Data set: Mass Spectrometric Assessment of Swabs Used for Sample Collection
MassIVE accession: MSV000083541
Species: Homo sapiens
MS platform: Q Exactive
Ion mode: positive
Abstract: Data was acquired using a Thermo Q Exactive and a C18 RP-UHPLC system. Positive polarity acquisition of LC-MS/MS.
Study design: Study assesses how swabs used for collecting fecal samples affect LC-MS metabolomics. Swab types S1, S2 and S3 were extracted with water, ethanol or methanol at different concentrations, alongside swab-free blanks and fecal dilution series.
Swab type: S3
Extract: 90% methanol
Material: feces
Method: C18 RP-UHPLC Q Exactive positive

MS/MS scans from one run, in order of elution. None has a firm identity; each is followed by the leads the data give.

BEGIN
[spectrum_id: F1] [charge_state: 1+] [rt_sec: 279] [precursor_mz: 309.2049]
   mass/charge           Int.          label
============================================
        67.055            164        C5H7+
        69.070            136        C5H9+
        71.086            244       C5H11+
        79.054            173        C6H7+
        81.070            229        C6H9+
        83.086            127       C6H11+
        93.070            198        C7H9+
        95.049            136       C6H7O+
        95.086            292       C7H11+
        96.081            175
        97.065            181       C6H9O+
        99.044            132      C5H7O2+
        99.081            234      C6H11O+
       105.070            168        C8H9+
       107.086            201       C8H11+
       109.065            169       C7H9O+
       109.101            198       C8H13+
       111.080            154      C7H11O+
       119.086            134       C9H11+
       121.065            119       C8H9O+
       121.101            187
       123.080            162      C8H11O+
       125.096            229
       133.101            129
       135.080            121      C9H11O+
       137.096            153      C9H13O+
       149.096            178     C10H13O+
       151.112            123     C10H15O+
       167.107            142    C10H15O2+
       175.112            131     C12H15O+
       193.122            228    C12H17O2+
       263.201            130 C17H27O2+ (CH2O2 lost)
       273.185            241 C18H25O2+ (2 H2O lost)
       290.178            120
       291.196            774 C18H27O3+ (H2O lost)
       309.205            999 C18H29O4+ precursor
END
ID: Ion formula probably C18H29O4+.

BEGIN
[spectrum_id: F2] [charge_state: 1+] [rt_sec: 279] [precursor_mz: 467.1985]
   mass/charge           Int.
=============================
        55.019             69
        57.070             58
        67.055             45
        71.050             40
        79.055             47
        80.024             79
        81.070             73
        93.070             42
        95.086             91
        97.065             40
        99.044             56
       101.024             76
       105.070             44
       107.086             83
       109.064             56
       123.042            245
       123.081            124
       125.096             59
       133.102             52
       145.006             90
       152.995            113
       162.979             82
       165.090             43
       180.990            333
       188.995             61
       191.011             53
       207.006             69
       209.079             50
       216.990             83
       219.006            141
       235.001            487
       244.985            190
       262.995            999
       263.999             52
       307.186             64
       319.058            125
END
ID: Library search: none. Formula: undetermined. Low-mass fragments fit 123.081 C8H11O+, 107.086 C8H11+, 101.024 C4H5O3+, 99.044 C5H7O2+, 95.086 C7H11+, 81.070 C6H9+, 57.070 C4H9+, 55.019 C3H3O+.

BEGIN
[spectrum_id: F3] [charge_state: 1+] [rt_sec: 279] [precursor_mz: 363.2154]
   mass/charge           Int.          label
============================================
        67.055             49        C5H7+
        71.050             47       C4H7O+
        81.070            120        C6H9+
        85.065             93       C5H9O+
        93.070            109        C7H9+
        95.086            106       C7H11+
        99.044             63      C5H7O2+
       105.070             81        C8H9+
       107.086            116       C8H11+
       109.065             90       C7H9O+
       109.101             67       C8H13+
       111.081             79      C7H11O+
       119.086             53       C9H11+
       121.102             68
       123.042            127
       123.081             81      C8H11O+
       125.096             74
       127.112             87      C8H15O+
       133.101             79
       135.081             88      C9H11O+
       135.117             53      C10H15+
       137.096             54      C9H13O+
       145.101             49      C11H13+
       147.117             67      C11H15+
       149.096             81     C10H13O+
       151.112             65     C10H15O+
       155.107             53     C9H15O2+
       157.102             56      C12H13+
       163.112             54     C11H15O+
       166.097             46
       167.070             32     C9H11O3+
       175.076             50    C11H11O2+
       175.113             52     C12H15O+
       193.123             68    C12H17O2+
       345.206             43 C21H29O4+ (H2O lost)
       363.216            999 C21H31O5+ precursor
END
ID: Ion formula probably C21H31O5+.

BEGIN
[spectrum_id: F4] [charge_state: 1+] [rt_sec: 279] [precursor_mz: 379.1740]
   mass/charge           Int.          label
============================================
        67.055             75        C5H7+
        69.034            140       C4H5O+
        71.050            129       C4H7O+
        81.070            232        C6H9+
        83.086            143       C6H11+
        93.070            226        C7H9+
        95.049             78       C6H7O+
        95.086            215       C7H11+
        97.065            164       C6H9O+
        99.044            185      C5H7O2+
        99.080            154      C6H11O+
       105.070            172        C8H9+
       107.086            234       C8H11+
       109.065            208       C7H9O+
       109.101            190       C8H13+
       119.086            203       C9H11+
       121.101            181
       123.081            144      C8H11O+
       125.060            159      C7H9O2+
       125.097            288
       127.075            131     C7H11O2+
       127.112            235      C8H15O+
       133.101             79
       135.080            120      C9H11O+
       135.117             74      C10H15+
       145.102            144      C11H13+
       147.117            133      C11H15+
       149.097            234     C10H13O+
       155.107            171     C9H15O2+
       163.112            157     C11H15O+
       207.064            321   C9H12NaO4+
       209.118            675    C12H17O3+
       343.226            119
       360.218             75
       361.243             74
       379.172            999 C18H28NaO7+ precursor
END
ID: Ion formula probably C18H28NaO7+. Another ion of the same compound would help confirm this.

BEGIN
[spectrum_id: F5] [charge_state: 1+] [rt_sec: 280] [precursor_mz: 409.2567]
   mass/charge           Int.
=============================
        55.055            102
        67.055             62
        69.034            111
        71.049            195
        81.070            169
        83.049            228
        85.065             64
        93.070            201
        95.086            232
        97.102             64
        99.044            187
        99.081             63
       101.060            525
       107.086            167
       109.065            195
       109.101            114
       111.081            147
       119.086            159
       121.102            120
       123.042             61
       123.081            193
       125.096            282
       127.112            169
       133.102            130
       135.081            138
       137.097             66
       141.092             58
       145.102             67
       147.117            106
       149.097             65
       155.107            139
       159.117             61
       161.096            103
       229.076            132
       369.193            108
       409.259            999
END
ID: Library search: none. Formula: undetermined. Low-mass fragments fit 159.117 C12H15+, 155.107 C9H15O2+, 149.097 C10H13O+, 147.117 C11H15+, 145.102 C11H13+, 137.097 C9H13O+, 135.081 C9H11O+, 127.112 C8H15O+, 123.081 C8H11O+, 119.086 C9H11+, 111.081 C7H11O+, 109.101 C8H13+, 109.065 C7H9O+, 107.086 C8H11+, 101.060 C5H9O2+, 99.081 C6H11O+, 99.044 C5H7O2+, 97.102 C7H13+, 95.086 C7H11+, 93.070 C7H9+, 85.065 C5H9O+, 83.049 C5H7O+, 81.070 C6H9+, 71.049 C4H7O+, 69.034 C4H5O+, 67.055 C5H7+, 55.055 C4H7+.

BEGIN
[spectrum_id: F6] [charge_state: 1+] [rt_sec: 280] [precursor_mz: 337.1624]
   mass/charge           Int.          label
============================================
        69.034             86       C4H5O+
        71.086             40       C5H11+
        81.070            122        C6H9+
        83.086             35
        93.070            129        C7H9+
        95.050             63       C6H7O+
        95.086             91       C7H11+
        97.065             37
        97.101             33
        99.044             72      C5H7O2+
        99.080             67      C6H11O+
       105.070             69        C8H9+
       107.086            128       C8H11+
       109.065             95       C7H9O+
       109.101             73       C8H13+
       111.081             67      C7H11O+
       119.086             68       C9H11+
       121.065             32
       121.101             94
       123.081             44      C8H11O+
       125.060             74      C7H9O2+
       125.096            185
       133.101             41
       135.081             43      C9H11O+
       137.097             33
       147.117             38
       149.058            200   C7H10NaO2+
       149.096             66     C10H13O+
       151.112             78     C10H15O+
       167.107            220    C10H15O2+
       175.112             35
       211.095            999   C9H16NaO4+
       212.098             37
       318.243             41
       319.191             98
       337.162            477 C16H26NaO6+ precursor
END
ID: C16H26NaO6+; most likely C16H26O6 as [M+Na]+. No structure assigned.

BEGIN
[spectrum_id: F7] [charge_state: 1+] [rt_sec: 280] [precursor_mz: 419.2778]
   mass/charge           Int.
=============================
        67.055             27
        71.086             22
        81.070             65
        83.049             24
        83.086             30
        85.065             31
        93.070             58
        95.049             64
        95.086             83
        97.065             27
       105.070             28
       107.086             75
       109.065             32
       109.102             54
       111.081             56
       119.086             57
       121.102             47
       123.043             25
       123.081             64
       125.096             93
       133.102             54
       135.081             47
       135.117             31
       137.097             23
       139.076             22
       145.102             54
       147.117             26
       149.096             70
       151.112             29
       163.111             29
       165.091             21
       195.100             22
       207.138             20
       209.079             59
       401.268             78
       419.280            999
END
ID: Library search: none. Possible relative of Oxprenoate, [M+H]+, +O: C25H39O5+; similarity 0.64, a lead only. Ranked ion formulas (unconfirmed): C25H39O5+ (95% of fragment height). If C25H39O5+: assigned ions: 401.268 C25H37O4+, 207.138 C13H19O2+, 165.091 C10H13O2+, 163.111 C11H15O+, 151.112 C10H15O+, 149.096 C10H13O+, 147.117 C11H15+, 145.102 C11H13+, 139.076 C8H11O2+, 137.097 C9H13O+, 135.117 C10H15+, 135.081 C9H11O+, 123.081 C8H11O+, 119.086 C9H11+, 111.081 C7H11O+, 109.102 C8H13+, 109.065 C7H9O+, 107.086 C8H11+, 105.070 C8H9+, 97.065 C6H9O+, 95.086 C7H11+, 95.049 C6H7O+, 93.070 C7H9+, 85.065 C5H9O+, 83.086 C6H11+, 83.049 C5H7O+, 81.070 C6H9+, 71.086 C5H11+, 67.055 C5H7+. Mass differences fit H2O to 401.268.

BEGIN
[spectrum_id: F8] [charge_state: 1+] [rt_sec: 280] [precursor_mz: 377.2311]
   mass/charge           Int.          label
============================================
        69.034             48       C4H5O+
        69.070             49        C5H9+
        71.050             68       C4H7O+
        81.070             72        C6H9+
        85.065             59       C5H9O+
        93.070            127        C7H9+
        95.049             64       C6H7O+
        95.086            110       C7H11+
        99.045             95      C5H7O2+
        99.081             98      C6H11O+
       105.070             57        C8H9+
       107.086            109       C8H11+
       109.065             88       C7H9O+
       109.101             77       C8H13+
       111.081             54      C7H11O+
       119.086             68       C9H11+
       121.101            117
       123.081             87      C8H11O+
       125.096            192
       127.076             56     C7H11O2+
       127.112            164      C8H15O+
       131.086             53      C10H11+
       133.102             84
       135.081             64      C9H11O+
       135.117             50      C10H15+
       145.102             63      C11H13+
       147.117             65      C11H15+
       149.097             86     C10H13O+
       155.107             89     C9H15O2+
       161.058             60
       161.096             61     C11H13O+
       163.112             71     C11H15O+
       165.128             78     C11H17O+
       173.133             52      C13H17+
       207.102             52    C12H15O3+
       377.231            999 C22H33O5+ precursor
END
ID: Ion formula probably C22H33O5+.

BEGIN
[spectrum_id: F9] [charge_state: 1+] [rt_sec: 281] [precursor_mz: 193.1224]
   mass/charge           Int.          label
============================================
        55.055            100        C4H7+
        58.066            106
        67.055            210        C5H7+
        79.055            153        C6H7+
        81.034            525       C5H5O+
        81.070            307        C6H9+
        83.049             86       C5H7O+
        83.086            114       C6H11+
        91.054            195        C7H7+
        93.070            232        C7H9+
        95.049            301 C6H7O+ (C6H10O lost)
        95.086            266 C7H11+ (C5H6O2 lost)
       105.070            353 C8H9+ (C4H8O2 lost)
       107.050             85 C7H7O+ (C5H10O lost)
       107.086            289 C8H11+ (C4H6O2 lost)
       109.065            110 C7H9O+ (C5H8O lost)
       109.101            175 C8H13+ (C4H4O2 lost)
       119.086            312 C9H11+ (C3H6O2 lost)
       123.044             84 C7H7O2+ (C5H10 lost)
       123.081             91 C8H11O+ (C4H6O lost)
       133.065            204 C9H9O+ (C3H8O lost)
       133.101            568
       134.060            147
       135.044            293 C8H7O2+ (C4H10 lost)
       135.080            133 C9H11O+ (C3H6O lost)
       135.117            139 C10H15+ (C2H2O2 lost)
       147.081            120 C10H11O+ (C2H6O lost)
       147.117            300 C11H15+ (CH2O2 lost)
       149.096             91 C10H13O+ (C2H4O lost)
       151.112             94 C10H15O+ (C2H2O lost)
       157.101            102 C12H13+ (2 H2O lost)
       161.060            174
       175.112            195 C12H15O+ (H2O lost)
       175.148            356
       176.107            177
       193.122            999 C12H17O2+ precursor
END
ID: Ion formula C12H17O2+; adduct and structure open. A better scan would help confirm this.

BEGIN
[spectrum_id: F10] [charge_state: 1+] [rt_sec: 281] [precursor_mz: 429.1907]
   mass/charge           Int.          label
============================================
        67.055             47        C5H7+
        69.034             53       C4H5O+
        71.050             41       C4H7O+
        79.055             43        C6H7+
        81.034             36
        81.070             71        C6H9+
        83.086             40       C6H11+
        85.065             36
        93.070             64        C7H9+
        95.086            110       C7H11+
        97.065             49       C6H9O+
        97.102             77       C7H13+
        99.044             24
        99.081             39
       105.070             46        C8H9+
       107.086             66       C8H11+
       109.065             24
       109.101             86       C8H13+
       111.081             24
       119.086             63       C9H11+
       121.101             43
       123.045             67      C7H7O2+
       125.096            111
       133.065            999       C9H9O+
       133.101             30
       134.068             49
       137.096             66      C9H13O+
       163.113             35
       183.102             24
       189.112             52     C9H17O4+
       205.050            105     C11H9O4+
       206.054             72
       222.150             87
       240.160             44
       276.131             37
       358.101             71
END
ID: Ion formula C24H29O7+; adduct and structure open. A better scan would help confirm this.

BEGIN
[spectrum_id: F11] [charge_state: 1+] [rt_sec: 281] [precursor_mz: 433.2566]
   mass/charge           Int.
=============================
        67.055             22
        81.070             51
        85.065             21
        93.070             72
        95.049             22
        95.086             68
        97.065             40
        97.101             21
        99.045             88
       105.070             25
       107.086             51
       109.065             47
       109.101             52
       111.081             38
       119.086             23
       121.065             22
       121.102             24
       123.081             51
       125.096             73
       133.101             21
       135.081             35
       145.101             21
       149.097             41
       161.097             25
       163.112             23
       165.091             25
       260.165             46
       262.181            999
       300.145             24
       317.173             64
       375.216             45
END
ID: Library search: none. Formula: undetermined. Low-mass fragments fit 123.081 C8H11O+, 109.101 C8H13+, 107.086 C8H11+, 99.045 C5H7O2+, 95.086 C7H11+, 93.070 C7H9+, 81.070 C6H9+.

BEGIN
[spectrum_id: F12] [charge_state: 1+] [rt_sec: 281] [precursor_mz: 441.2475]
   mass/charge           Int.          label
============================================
        55.055             82        C4H7+
        67.055             47        C5H7+
        69.070             34        C5H9+
        71.050             29       C4H7O+
        79.055             81        C6H7+
        81.070             82        C6H9+
        83.086             83       C6H11+
        91.054             41        C7H7+
        93.070             48        C7H9+
        95.049             69       C6H7O+
        95.086             85       C7H11+
        97.101            117       C7H13+
       105.070             50        C8H9+
       107.086             80       C8H11+
       109.065             33       C7H9O+
       109.101             63       C8H13+
       111.081             30      C7H11O+
       117.070             95        C9H9+
       119.086             47       C9H11+
       121.065             42       C8H9O+
       121.101             35
       123.080             31      C8H11O+
       125.096            124
       131.086             31      C10H11+
       133.101            116
       135.081             36      C9H11O+
       143.086             87      C11H11+
       149.096             29     C10H13O+
       159.117             43      C12H15+
       161.096             63     C11H13O+
       179.107             31    C11H15O2+
       189.092             38    C12H13O2+
       201.128             40     C14H17O+
       225.113             42    C12H17O4+
       245.071             32
       441.247            999 C21H38NaO8+ precursor
END
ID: Ion formula probably C21H38NaO8+. Another ion of the same compound would help confirm this.

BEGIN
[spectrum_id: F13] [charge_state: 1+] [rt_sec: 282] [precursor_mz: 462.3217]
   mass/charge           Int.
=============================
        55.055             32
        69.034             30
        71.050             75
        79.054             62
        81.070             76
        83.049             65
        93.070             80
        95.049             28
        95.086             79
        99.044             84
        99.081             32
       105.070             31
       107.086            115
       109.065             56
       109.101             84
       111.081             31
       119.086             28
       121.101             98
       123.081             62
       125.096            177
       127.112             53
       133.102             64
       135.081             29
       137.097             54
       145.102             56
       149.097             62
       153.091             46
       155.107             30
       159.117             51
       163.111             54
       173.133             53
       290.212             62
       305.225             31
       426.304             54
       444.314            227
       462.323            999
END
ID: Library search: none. Formula: undetermined. Low-mass fragments fit 173.133 C13H17+, 159.117 C12H15+, 155.107 C9H15O2+, 149.097 C10H13O+, 145.102 C11H13+, 137.097 C9H13O+, 135.081 C9H11O+, 127.112 C8H15O+, 123.081 C8H11O+, 119.086 C9H11+, 111.081 C7H11O+, 109.101 C8H13+, 109.065 C7H9O+, 107.086 C8H11+, 105.070 C8H9+, 99.081 C6H11O+, 99.044 C5H7O2+, 95.086 C7H11+, 95.049 C6H7O+, 93.070 C7H9+, 83.049 C5H7O+, 81.070 C6H9+, 79.054 C6H7+, 71.050 C4H7O+, 69.034 C4H5O+, 55.055 C4H7+.

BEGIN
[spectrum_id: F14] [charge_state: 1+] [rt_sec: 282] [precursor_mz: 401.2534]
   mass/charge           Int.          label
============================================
        55.018             50       C3H3O+
        55.055            487        C4H7+
        67.055            230        C5H7+
        69.034             92       C4H5O+
        69.070            452        C5H9+
        79.055            343        C6H7+
        81.070            440        C6H9+
        83.049            126       C5H7O+
        83.086            561       C6H11+
        93.070            330        C7H9+
        95.086            199       C7H11+
        97.065            178       C6H9O+
        97.101            999       C7H13+
       107.086            348       C8H11+
       109.101            139       C8H13+
       111.081            144      C7H11O+
       111.117             98       C8H15+
       119.086             61       C9H11+
       121.101            599
       125.096            818
       135.081             65      C9H11O+
       139.076             56     C8H11O2+
       139.112            807      C9H15O+
       143.107            134     C8H15O2+
       149.096             97     C10H13O+
       153.091             56     C9H13O2+
       157.086             65     C8H13O3+
       167.107             63    C10H15O2+
       175.097            156     C8H15O4+
       185.117            110    C10H17O3+
       189.112            317     C9H17O4+
       199.132            101    C11H19O3+
       203.128            703    C10H19O4+
       227.129             54    C12H19O4+
       241.144            122    C13H21O4+
       259.155             69    C13H23O5+
END
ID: C21H37O7+; most likely C21H36O7 as [M+H]+. No structure assigned. A better scan would help confirm this.

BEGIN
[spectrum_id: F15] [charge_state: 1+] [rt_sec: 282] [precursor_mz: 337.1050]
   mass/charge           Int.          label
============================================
        55.055             18        C4H7+
        67.055             20        C5H7+
        69.034             19       C4H5O+
        71.050             25       C4H7O+
        71.086             22       C5H11+
        79.054             24        C6H7+
        81.070             55        C6H9+
        93.070             66        C7H9+
        95.085             59       C7H11+
        97.065             44       C6H9O+
        99.080             22      C6H11O+
       105.070             23        C8H9+
       107.086             68       C8H11+
       109.065             47       C7H9O+
       109.102             22       C8H13+
       111.081             21      C7H11O+
       121.101             57
       123.080             54      C8H11O+
       125.060             26      C7H9O2+
       125.096            106
       131.086             44      C10H11+
       133.102             23
       137.060             21      C8H9O2+
       145.102             24      C11H13+
       147.081             19     C10H11O+
       147.117             41      C11H15+
       149.097             25     C10H13O+
       151.112             22     C10H15O+
       159.118             20      C12H15+
       163.112             18     C11H15O+
       166.123             21
       167.107             96    C10H15O2+
       168.139             22
       193.121             25
       318.209             41
       337.105            999 C18H18NaO5+ precursor
END
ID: Ion formula probably C18H18NaO5+. A better scan would help confirm this.

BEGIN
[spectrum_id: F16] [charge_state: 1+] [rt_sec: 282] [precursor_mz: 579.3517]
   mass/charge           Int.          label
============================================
        71.050             45       C4H7O+
        79.055             39        C6H7+
        81.034             31       C5H5O+
        81.070             37        C6H9+
        83.050             83       C5H7O+
        93.070             32        C7H9+
        95.049             32       C6H7O+
        95.086             34       C7H11+
       105.070             38        C8H9+
       107.086             47       C8H11+
       111.081             37      C7H11O+
       117.070             32        C9H9+
       121.101             34
       123.042             32
       123.081             34      C8H11O+
       125.096            112
       135.080             36      C9H11O+
       143.086             35      C11H11+
       149.096             31     C10H13O+
       167.070             36     C9H11O3+
       193.121             47
       195.100             43
       207.137             30    C13H19O2+
       223.132             32
       267.157             38
       279.155             30
       337.199             40
       363.217            155    C21H31O5+
       377.232             51    C22H33O5+
       379.210            149
       419.241             31
       421.258             49    C24H37O6+
       437.253            185    C24H37O7+
       463.269            215    C26H39O7+
       521.307            112
       579.353            999 C32H51O9+ precursor
END
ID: Ion formula probably C32H51O9+. A better scan would help confirm this.
